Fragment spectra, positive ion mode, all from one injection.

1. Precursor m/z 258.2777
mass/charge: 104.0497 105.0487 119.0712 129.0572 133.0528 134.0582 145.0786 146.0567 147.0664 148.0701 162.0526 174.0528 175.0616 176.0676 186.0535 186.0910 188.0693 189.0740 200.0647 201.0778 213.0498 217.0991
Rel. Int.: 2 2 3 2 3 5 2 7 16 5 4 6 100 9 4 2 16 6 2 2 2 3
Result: Tentative composition C16H36NO+. Some main peaks are unassigned, so the spectrum may be mixed. Elutes at 10.4 min.

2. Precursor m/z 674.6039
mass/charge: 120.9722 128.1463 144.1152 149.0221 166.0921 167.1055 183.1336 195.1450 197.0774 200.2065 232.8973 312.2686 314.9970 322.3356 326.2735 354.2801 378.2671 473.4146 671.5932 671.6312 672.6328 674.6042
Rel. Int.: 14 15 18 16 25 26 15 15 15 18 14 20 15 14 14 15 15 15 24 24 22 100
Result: Tentative composition C41H81NNaO4+. Another ion of the same compound would help confirm this. Elutes at 10.9 min.

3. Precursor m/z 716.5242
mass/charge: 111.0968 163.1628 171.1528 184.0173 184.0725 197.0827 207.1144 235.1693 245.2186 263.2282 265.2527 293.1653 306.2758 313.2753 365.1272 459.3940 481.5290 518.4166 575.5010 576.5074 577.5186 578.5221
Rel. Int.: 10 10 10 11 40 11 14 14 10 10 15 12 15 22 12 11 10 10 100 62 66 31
annotation: - - - - [C5H15NO4P+] [C13H11NO+•] [C9H20O3P+] [C15H23O2+] - - [C18H33O+] - [C20H36NO+] [C22H35N+•] - [C27H56O3P+] [C33H69O+] [C32H56NO4+] [C37H67O4+] [C33H71NO4P+] [C37H69O4+] -
Result: Tentative composition C39H75NO8P+. A better scan would help confirm this. Elutes at 10.9 min.

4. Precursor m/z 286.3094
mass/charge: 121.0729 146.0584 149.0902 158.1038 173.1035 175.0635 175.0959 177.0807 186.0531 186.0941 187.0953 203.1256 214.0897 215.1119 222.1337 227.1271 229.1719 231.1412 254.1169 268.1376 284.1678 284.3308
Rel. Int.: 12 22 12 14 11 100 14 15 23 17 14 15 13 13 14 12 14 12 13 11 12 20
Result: Tentative composition C18H40NO+. Some main peaks are unassigned, so the spectrum may be mixed. Elutes at 10.9 min.

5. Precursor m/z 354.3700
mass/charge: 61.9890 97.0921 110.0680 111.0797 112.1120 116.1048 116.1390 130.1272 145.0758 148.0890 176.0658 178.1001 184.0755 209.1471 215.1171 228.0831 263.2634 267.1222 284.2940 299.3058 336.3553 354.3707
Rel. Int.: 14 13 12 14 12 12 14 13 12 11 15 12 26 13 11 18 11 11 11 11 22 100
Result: By mass alone: 112.1120 C7H14N+. Formula: undetermined. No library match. Elutes at 10.7 min.

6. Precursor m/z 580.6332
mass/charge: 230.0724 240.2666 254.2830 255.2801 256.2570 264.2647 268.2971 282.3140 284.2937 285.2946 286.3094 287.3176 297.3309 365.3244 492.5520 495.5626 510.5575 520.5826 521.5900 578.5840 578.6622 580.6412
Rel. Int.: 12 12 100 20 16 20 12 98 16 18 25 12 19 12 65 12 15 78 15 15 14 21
annotation: - [C16H34N+] [C17H36N+] - - - [C18H38N+] [C19H40N+] [C18H38NO+] - [C18H40NO+] - - - [C34H70N+ loss of C5H12O] - [C34H72NO+ loss of C5H10] [C36H74N+ loss of C3H8O] - - - [C39H82NO+ (precursor)]
Result: Tentative composition C39H82NO+. A better scan would help confirm this. Elutes at 11.2 min.

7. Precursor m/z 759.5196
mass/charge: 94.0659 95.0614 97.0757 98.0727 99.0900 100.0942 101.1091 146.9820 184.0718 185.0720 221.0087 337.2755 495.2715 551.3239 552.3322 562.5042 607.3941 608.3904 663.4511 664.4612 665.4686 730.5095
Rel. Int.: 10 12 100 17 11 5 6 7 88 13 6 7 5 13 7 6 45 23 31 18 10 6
annotation: [C6H8N+] - [C5H9N2+] - - - - - [C5H15NO4P+] - - - [C23H44O9P+] - - [C32H68NO6+] [C31H60O9P+] [C30H59NO9P+] - - - -
Result: Tentatively the lipid PC 32:4;O (C40H72NO9P, [M+NH4]+). A better scan would help confirm this. Elutes at 11.4 min.

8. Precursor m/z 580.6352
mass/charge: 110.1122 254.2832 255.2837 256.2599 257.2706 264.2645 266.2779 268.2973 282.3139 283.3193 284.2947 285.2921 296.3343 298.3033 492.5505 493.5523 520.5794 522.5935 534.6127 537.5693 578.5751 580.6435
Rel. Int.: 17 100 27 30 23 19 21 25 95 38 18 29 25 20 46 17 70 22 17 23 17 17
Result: Tentative composition C39H82NO+. Elutes at 11.7 min.

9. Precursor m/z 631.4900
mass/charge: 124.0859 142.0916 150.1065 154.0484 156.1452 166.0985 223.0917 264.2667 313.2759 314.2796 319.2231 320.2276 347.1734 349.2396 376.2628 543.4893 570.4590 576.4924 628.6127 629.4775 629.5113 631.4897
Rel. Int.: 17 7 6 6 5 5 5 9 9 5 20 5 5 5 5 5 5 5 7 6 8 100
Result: By mass alone: 124.0859 C6H10N3+. Formula: undetermined. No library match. Elutes at 10.9 min.

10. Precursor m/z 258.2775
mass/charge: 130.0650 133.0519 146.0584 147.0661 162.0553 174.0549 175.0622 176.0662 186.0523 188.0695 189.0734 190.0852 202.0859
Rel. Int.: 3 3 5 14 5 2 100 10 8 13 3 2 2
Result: Tentative composition C16H36NO+. Some main peaks are unassigned, so the spectrum may be mixed. Elutes at 11.2 min.

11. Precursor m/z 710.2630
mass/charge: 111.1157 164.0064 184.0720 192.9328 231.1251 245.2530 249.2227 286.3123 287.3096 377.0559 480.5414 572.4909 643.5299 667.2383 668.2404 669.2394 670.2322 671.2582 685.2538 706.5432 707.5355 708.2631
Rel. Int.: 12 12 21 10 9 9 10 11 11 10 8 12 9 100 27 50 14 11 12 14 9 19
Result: By mass alone: 111.1157 C8H15+. Formula: undetermined. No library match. Elutes at 10.6 min.

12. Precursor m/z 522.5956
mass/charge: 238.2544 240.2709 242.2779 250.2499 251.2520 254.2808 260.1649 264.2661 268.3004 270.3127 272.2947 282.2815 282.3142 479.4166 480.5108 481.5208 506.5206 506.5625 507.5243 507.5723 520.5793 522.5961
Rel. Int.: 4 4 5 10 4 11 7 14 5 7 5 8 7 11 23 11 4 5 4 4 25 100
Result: Tentative composition C36H76N+. Elutes at 10.9 min.

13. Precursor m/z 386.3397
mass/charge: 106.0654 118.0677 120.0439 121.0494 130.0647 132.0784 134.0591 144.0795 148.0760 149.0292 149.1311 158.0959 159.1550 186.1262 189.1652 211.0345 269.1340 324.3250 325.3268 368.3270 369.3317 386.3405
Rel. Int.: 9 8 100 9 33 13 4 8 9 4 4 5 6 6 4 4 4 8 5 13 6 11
annotation: [C7H8N+] - [C7H6NO+] - [C9H8N+] - [C8H8NO+] [C10H10N+] [C9H10NO+] - [C11H17+] [C11H12N+] - [C13H16N+] - - - - - - - [C26H44NO+ (precursor)]
Result: Tentative composition C26H44NO+. Elutes at 10.8 min.
Chance of each structure for C26H43NO [M+H]+: 18-(1H-indol-3-yl)octadecan-1-ol, OCCCCCCCCCCCCCCCCCCc1c[nH]c2ccccc12: 0.07 | 2-octadecyl-1,2-dihydroindol-3-one, CCCCCCCCCCCCCCCCCCC1Nc2ccccc2C1=O: 0.05 | 4-nonadecoxybenzonitrile, CCCCCCCCCCCCCCCCCCCOc1ccc(C#N)cc1 (in silico): 0.04 | other: 0.84

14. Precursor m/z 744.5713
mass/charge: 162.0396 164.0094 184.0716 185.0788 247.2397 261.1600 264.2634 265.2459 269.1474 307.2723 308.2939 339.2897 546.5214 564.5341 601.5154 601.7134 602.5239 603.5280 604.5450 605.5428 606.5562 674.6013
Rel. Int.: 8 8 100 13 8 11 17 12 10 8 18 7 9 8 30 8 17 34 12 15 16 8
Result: Ranked ion formulas (unconfirmed): C43H79NNaO7+ (score 0.10, explains 88%). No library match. Elutes at 11.1 min.

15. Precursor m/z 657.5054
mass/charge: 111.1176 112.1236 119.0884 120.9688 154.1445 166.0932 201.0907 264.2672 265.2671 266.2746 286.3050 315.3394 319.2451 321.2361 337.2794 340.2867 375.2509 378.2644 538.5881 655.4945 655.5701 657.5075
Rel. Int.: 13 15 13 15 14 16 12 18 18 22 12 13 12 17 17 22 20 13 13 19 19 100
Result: Tentative composition C39H70NaO6+. This spectrum alone may not be enough to confirm it. Some main peaks are unassigned, so the spectrum may be mixed. Elutes at 10.9 min.

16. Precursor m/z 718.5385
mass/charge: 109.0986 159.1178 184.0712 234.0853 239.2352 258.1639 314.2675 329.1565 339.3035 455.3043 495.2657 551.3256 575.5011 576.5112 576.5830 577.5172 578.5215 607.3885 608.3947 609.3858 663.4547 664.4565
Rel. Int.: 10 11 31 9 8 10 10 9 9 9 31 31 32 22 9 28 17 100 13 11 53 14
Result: Tentative composition C39H77NO8P+. Another ion of the same compound would help confirm this. Some main peaks are unassigned, so the spectrum may be mixed. Elutes at 11.5 min.

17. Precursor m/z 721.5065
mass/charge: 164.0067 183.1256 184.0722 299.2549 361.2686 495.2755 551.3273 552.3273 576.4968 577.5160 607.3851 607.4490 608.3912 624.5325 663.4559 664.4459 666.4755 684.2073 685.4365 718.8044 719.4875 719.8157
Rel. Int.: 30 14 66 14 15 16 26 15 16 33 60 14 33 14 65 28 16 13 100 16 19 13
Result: Tentative composition C44H70N2O4P+. Another ion of the same compound would help confirm this. Elutes at 11.4 min.

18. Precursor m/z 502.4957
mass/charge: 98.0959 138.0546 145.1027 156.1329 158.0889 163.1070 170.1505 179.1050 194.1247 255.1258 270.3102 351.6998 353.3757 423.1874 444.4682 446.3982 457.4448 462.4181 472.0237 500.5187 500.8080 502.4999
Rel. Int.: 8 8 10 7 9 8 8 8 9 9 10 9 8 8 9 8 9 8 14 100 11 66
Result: By mass alone: 98.0959 C6H12N+. Formula: undetermined. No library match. Elutes at 10.6 min.

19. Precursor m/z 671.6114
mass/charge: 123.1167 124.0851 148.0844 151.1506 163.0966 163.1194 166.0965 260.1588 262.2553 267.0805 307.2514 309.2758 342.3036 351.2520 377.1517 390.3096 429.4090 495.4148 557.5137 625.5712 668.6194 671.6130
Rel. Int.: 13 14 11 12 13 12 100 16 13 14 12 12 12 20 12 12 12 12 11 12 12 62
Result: Mass differences fit C2H6O to 625.5712. By mass alone: 123.1167 C9H15+. Formula: undetermined. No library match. Elutes at 10.5 min.

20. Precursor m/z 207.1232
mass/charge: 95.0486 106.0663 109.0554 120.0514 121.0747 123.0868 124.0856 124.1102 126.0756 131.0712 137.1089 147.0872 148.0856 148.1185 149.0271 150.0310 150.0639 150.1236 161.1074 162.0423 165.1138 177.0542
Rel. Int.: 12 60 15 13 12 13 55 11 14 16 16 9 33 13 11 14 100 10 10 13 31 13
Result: Tentative composition C10H15N4O+. Another ion of the same compound would help confirm this. Some main peaks are unassigned, so the spectrum may be mixed. Elutes at 10.8 min.

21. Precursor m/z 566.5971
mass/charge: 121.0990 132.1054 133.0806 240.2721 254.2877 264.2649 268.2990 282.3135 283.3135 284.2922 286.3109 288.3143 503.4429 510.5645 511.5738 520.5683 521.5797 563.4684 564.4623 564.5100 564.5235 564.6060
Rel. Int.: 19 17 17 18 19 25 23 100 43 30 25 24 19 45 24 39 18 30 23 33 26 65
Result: Mass differences fit CH3NO to 521.5797. Formula: undetermined. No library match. Elutes at 10.6 min.

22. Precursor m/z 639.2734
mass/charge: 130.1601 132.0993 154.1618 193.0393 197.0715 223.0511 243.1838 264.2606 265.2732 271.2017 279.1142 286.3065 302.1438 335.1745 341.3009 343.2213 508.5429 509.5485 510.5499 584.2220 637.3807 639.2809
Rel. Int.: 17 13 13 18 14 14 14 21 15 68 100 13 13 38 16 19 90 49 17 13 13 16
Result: Formula: undetermined. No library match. Elutes at 10.5 min.

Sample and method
Organism or sample type: Homo sapiens
MS platform: maXis
Study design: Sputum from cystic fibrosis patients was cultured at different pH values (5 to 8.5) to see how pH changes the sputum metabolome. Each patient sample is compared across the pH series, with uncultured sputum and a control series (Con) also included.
Material: cystic fibrosis sputum
Treatment: culture in medium at set pH
Clinical group: cystic fibrosis
Dose: pH 7
Title: WinCF pH Experiment Dec 2015
Accession: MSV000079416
